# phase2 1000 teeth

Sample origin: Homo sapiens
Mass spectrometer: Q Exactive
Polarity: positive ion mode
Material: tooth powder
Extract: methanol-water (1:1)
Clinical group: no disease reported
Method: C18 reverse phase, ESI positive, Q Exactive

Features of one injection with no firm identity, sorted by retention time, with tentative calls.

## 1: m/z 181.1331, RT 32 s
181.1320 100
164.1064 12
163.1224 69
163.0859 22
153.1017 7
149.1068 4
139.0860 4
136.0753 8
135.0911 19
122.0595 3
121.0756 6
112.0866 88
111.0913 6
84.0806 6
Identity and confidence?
Tentative composition C10H17N2O+.

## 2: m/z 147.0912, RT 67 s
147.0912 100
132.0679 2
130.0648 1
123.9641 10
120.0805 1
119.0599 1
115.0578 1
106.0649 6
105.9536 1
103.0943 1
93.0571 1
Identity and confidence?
Ion formula C9H11N2+; adduct and structure open.

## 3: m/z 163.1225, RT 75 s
163.1225 100 precursor
148.0988 1
146.0959 3 C10H12N+ loss of NH3
146.0597 2
139.9817 2
135.0910 2 C8H11N2+ loss of C2H4
134.0960 1 C9H12N+ loss of CH3N
133.0279 1
122.0596 1
121.0757 2 C7H9N2+ loss of C3H6
120.0804 1 C8H10N+ loss of C2H5N
118.0647 1 C8H8N+ loss of C2H7N
105.0696 15 C8H9+ loss of C2H6N2
94.0648 1 C6H8N+ loss of C4H7N
What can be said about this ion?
Likely formula C10H14N2 ([M+H]+, ion C10H15N2+).
